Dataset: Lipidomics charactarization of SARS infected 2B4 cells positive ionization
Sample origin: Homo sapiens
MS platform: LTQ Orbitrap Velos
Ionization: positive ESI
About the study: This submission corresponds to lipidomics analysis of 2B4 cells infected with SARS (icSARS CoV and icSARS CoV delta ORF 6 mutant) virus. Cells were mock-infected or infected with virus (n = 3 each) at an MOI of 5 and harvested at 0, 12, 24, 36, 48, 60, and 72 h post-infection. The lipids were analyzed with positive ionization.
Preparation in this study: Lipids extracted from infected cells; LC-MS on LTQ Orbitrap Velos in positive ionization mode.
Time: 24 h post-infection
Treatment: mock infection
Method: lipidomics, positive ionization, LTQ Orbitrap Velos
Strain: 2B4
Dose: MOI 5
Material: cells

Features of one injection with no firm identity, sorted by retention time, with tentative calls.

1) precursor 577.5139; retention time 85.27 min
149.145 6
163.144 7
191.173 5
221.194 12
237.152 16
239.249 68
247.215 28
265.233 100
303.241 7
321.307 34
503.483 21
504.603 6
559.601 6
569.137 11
Ion formula C37H69O4+; adduct and structure open. This scan alone may not settle the call.

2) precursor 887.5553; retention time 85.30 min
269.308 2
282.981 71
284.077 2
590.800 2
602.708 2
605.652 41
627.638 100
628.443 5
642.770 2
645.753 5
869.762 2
Ion formula probably C47H84O13P+. This scan alone may not settle the call.

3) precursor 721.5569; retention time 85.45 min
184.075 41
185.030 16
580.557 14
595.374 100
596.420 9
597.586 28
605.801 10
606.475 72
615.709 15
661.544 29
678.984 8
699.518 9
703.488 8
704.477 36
Ion formula probably C42H78N2O5P+. This scan alone may not settle the call.

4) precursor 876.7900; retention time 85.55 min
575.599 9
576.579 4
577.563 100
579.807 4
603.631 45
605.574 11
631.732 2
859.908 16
Ion formula probably C55H106NO6+. This scan alone may not settle the call.

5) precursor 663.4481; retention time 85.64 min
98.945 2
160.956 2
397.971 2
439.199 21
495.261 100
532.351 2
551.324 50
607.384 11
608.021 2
[M+H]+ of C42H63O4P; probably Tris(2,4-di-tert-butylphenyl)phosphate, CC(C)(C)c1ccc(OP(=O)(Oc2ccc(C(C)(C)C)cc2C(C)(C)C)Oc2ccc(C(C)(C)C)cc2C(C)(C)C)c(C(C)(C)C)c1 or a near isomer. Class: Organic phosphoric acids and derivatives.
Possible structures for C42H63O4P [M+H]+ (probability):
Tris(2,4-di-tert-butylphenyl)phosphate, CC(C)(C)c1ccc(OP(=O)(Oc2ccc(C(C)(C)C)cc2C(C)(C)C)Oc2ccc(C(C)(C)C)cc2C(C)(C)C)c(C(C)(C)C)c1 43%
tris(3,5-ditert-butylphenyl) phosphate, CC(C)(C)c1cc(OP(=O)(Oc2cc(C(C)(C)C)cc(C(C)(C)C)c2)Oc2cc(C(C)(C)C)cc(C(C)(C)C)c2)cc(C(C)(C)C)c1 4%
not listed 53%
Annotated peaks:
607.384 = C38H56O4P+ (C4H8 lost)
551.324 = C34H48O4P+
495.261 = C30H40O4P+
439.199 = C26H32O4P+

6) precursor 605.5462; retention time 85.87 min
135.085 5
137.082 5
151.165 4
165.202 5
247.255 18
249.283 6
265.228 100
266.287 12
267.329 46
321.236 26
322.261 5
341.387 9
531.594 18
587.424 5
Ion formula C39H73O4+; adduct and structure open. This scan alone may not settle the call.

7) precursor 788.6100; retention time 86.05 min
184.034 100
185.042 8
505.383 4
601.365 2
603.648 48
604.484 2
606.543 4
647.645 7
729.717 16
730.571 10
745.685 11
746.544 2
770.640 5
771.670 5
Ion formula probably C44H87NO8P+.

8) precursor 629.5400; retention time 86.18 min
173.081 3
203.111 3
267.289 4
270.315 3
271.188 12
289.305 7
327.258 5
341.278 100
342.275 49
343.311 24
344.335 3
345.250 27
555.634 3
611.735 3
Ranked ion formulas (unconfirmed): C36H73N2O6+ 0.21. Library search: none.
